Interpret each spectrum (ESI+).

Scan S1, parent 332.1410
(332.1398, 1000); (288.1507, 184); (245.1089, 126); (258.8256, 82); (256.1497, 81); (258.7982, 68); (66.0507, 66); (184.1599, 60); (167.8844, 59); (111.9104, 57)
Losses from the precursor: CO2 to 288.1507. Fragments: 288.1507 C16H19FN3O+, 245.1089 C14H14FN2O+. Likely formula C17H18FN3O3 ([M+H]+, ion C17H19FN3O3+). It comes off at 6.9 min.

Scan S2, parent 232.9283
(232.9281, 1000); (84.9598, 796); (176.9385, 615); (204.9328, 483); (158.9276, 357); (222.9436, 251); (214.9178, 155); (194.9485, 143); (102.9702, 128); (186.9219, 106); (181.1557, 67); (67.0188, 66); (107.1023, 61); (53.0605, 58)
Likely inorganic or metal-containing ion. It comes off at 1.5 min.

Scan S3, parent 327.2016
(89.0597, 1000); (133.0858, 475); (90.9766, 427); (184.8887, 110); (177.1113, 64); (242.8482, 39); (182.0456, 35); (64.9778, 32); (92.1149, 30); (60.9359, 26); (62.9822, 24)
heptaethylene glycol, OCCOCCOCCOCCOCCOCCOCCO; C14H30O8, [M+H]+. No standard was run. Class: Organooxygen compounds. This scan alone may not settle the call. It comes off at 10.2 min.
Possible structures for C14H30O8 [M+H]+ (probability): 92% heptaethylene glycol, OCCOCCOCCOCCOCCOCCOCCO; 8% other

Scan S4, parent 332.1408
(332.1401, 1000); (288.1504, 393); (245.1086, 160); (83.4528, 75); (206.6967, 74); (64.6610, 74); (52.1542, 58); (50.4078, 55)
Losses from the precursor: CO2 to 288.1504. Main product ions: 288.1504 C16H19FN3O+, 245.1086 C14H14FN2O+. Likely formula C17H18FN3O3 ([M+H]+, ion C17H19FN3O3+). Class: Quinolines and derivatives. It comes off at 6.1 min.

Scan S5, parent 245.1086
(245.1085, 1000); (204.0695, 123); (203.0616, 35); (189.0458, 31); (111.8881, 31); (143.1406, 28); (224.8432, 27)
Losses from the precursor: C3H6 to 203.0616, C4H8 to 189.0458. Formula candidates: C16H18Cl+ (score 0.68, explains 59%). Assuming C16H18Cl+: fragment formulas: 203.0616 C13H12Cl+, 189.0458 C12H10Cl+. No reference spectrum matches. It comes off at 2.5 min.

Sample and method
Acquired on: Q Exactive
Method: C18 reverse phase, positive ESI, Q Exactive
Drug class: quinolone
Material: drug tablet or capsule
Extract: methanol-water (1:1)
Treatment: Ciprofloxacin
Dataset: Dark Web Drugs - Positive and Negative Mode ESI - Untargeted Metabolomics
